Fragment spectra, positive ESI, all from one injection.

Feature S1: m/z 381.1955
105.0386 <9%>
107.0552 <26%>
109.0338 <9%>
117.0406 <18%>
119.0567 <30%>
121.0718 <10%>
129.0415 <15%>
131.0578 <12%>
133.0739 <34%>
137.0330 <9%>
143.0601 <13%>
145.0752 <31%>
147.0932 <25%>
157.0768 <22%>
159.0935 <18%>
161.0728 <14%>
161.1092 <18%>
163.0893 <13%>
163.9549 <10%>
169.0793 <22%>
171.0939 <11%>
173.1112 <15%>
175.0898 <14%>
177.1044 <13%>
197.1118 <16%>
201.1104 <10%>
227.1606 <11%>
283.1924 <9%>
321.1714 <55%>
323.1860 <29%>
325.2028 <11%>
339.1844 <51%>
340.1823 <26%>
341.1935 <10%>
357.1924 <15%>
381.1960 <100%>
Losses from the precursor: C2H2O to 339.1844. Retention time: 5.8 min.

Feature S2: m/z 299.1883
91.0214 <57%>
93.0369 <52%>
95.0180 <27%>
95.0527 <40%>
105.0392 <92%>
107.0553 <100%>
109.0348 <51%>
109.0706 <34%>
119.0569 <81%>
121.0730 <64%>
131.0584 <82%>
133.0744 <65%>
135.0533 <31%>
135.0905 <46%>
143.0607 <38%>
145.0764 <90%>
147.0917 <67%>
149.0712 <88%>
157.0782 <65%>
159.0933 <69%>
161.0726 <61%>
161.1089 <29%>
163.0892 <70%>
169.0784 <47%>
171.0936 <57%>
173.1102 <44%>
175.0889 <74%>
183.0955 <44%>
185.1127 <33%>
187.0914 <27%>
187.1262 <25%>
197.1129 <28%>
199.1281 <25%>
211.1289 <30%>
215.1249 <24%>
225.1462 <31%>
Not annotated. Retention time: 5.8 min.

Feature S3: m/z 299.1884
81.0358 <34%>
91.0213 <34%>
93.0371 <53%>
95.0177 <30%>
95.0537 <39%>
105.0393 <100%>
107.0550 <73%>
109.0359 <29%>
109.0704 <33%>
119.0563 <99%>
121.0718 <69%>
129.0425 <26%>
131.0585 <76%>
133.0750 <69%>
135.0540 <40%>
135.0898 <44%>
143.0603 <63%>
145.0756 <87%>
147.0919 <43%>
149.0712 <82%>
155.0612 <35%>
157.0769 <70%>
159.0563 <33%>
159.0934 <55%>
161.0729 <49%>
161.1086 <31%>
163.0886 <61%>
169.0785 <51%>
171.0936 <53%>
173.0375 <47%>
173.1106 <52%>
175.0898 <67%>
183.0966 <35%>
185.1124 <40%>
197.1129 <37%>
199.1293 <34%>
No annotation. Retention time: 5.8 min.

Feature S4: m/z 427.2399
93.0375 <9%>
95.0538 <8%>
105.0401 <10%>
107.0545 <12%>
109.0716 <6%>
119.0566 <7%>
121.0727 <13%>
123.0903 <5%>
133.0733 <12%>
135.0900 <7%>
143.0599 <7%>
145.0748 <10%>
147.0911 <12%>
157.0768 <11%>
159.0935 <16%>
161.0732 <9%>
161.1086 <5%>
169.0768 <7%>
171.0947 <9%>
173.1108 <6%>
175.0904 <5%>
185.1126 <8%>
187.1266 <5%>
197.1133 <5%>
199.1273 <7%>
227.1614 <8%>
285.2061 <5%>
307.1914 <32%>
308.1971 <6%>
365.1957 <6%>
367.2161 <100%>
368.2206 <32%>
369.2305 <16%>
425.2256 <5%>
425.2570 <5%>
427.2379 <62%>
Unassigned. Retention time: 5.8 min.

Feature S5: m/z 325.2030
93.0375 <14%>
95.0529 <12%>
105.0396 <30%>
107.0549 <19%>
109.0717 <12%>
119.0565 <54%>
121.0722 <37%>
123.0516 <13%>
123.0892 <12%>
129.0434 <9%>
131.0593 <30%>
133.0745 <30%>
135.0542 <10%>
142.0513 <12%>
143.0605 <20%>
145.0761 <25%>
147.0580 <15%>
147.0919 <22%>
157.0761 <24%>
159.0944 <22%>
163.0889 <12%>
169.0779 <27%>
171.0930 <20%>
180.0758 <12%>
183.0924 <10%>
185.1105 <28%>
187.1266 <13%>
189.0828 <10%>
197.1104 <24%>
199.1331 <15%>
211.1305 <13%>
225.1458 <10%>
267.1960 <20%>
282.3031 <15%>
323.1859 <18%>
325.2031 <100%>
Unassigned. Retention time: 5.8 min.

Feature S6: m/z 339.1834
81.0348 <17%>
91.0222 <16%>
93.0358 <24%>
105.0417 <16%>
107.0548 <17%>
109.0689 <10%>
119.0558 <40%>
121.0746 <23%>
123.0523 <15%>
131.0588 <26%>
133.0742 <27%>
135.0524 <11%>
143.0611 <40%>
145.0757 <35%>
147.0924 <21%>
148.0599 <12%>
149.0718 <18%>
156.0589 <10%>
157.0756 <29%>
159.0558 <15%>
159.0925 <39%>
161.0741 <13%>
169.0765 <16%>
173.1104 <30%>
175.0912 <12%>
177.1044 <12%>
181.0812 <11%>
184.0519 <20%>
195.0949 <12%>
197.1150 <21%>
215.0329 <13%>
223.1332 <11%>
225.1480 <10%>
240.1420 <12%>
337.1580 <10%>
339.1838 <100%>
By mass alone: 169.0765 C11H9N2+. Retention time: 5.8 min.

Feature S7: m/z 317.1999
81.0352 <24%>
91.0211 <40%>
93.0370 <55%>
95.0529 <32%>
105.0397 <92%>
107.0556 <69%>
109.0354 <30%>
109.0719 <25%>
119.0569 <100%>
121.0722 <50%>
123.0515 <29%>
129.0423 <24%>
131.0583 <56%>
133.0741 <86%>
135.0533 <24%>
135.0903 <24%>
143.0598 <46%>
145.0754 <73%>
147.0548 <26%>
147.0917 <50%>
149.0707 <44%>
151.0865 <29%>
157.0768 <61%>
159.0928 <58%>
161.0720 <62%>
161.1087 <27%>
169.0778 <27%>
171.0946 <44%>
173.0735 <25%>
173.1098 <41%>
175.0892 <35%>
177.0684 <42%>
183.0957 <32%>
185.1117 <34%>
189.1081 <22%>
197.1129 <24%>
Unassigned. Retention time: 5.8 min.

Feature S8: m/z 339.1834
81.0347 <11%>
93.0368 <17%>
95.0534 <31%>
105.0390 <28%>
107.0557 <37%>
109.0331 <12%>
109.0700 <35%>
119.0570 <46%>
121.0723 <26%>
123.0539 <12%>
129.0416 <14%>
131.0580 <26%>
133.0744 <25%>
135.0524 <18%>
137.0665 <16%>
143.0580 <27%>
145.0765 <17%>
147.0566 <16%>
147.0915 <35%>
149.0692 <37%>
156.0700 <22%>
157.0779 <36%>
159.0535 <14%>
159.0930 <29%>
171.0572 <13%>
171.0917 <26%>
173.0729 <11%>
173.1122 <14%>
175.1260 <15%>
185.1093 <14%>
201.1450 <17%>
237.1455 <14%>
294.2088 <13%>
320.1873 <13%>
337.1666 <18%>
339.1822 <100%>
By mass alone: 171.0917 C11H11N2+. Retention time: 5.8 min.

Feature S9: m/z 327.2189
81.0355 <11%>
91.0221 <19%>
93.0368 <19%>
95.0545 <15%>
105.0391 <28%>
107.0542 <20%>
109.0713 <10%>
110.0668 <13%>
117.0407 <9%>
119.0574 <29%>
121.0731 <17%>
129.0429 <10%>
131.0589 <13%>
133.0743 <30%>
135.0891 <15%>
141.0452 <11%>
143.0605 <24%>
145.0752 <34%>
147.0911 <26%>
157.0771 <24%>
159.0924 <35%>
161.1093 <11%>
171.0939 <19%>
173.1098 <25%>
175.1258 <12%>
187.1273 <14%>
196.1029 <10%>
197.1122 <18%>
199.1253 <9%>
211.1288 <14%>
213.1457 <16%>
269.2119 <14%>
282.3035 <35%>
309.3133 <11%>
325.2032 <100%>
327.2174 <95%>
By mass alone: 141.0452 C9H5N2+. Retention time: 5.9 min.

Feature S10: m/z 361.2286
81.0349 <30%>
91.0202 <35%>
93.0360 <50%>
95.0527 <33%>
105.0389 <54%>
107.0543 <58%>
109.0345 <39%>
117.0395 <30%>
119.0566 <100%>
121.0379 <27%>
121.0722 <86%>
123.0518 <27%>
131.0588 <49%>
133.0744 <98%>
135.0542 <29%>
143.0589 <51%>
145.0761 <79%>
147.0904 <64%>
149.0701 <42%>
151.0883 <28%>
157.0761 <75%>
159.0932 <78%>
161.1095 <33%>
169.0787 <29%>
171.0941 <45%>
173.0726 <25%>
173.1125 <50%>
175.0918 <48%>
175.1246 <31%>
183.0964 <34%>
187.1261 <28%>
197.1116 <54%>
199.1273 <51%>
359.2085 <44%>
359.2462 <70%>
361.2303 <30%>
No confident match or formula. Retention time: 5.9 min.

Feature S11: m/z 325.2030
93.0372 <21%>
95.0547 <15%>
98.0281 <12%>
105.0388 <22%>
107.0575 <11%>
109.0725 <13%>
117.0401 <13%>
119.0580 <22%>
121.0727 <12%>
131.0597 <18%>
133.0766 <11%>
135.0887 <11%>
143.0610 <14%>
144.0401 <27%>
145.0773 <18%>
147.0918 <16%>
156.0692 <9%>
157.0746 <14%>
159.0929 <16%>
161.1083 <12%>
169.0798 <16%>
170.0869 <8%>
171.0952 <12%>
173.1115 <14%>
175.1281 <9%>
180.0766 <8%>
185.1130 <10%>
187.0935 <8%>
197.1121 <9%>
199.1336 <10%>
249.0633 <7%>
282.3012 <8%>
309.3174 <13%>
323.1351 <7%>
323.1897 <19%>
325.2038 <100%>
No confident match or formula. Retention time: 5.9 min.

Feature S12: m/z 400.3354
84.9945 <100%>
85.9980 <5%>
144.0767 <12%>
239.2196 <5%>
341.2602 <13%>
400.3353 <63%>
Losses from the precursor: C3H9N to 341.2602. By mass alone: 144.0767 C5H10N3O2+. Retention time: 5.9 min.

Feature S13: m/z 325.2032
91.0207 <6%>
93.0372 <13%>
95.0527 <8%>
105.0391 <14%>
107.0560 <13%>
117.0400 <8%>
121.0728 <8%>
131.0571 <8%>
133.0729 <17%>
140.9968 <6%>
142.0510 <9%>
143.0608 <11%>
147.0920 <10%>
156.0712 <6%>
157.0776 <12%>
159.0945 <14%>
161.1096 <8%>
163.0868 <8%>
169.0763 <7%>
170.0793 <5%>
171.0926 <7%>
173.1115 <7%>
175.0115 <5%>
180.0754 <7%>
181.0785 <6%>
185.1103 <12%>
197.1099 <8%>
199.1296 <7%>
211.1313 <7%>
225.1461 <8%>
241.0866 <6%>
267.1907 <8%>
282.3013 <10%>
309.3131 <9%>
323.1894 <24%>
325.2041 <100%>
Not annotated. Retention time: 5.9 min.

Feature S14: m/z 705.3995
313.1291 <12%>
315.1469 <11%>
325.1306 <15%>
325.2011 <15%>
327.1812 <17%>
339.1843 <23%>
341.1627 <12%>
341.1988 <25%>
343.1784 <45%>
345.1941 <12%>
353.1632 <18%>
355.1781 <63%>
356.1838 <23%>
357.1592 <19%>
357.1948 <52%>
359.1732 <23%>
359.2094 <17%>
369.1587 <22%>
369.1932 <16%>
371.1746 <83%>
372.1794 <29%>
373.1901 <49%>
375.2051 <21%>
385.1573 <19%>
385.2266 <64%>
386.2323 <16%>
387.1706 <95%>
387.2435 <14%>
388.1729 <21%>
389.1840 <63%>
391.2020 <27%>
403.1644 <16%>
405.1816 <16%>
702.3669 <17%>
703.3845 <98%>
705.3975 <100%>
Tentative formulas, best first: C34H61N2O11S+ (100% of fragment height). Retention time: 5.9 min.

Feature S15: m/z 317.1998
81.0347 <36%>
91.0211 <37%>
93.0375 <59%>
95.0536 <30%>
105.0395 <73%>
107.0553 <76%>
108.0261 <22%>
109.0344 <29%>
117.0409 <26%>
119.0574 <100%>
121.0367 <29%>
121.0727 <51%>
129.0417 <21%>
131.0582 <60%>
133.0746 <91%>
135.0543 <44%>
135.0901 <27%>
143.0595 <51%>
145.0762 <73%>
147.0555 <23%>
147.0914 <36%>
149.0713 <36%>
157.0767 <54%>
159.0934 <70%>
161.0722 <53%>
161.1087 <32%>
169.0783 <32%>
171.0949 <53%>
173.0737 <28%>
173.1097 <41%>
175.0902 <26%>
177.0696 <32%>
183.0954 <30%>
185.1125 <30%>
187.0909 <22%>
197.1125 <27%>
Unknown. Retention time: 5.9 min.

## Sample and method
Organism or sample type: Sarcophyton glaucum
Acquired on: maXis
Sample: latitude and longitude as deposited: 7.27 N, 134.53 E; extract: dichloromethane-methanol (1:1); genotype: clade D; method: C18 reverse phase, ESI positive, maXis; material: soft coral tissue, dried
Study: Sarcophyton coral samples from Palau
Keywords: coral
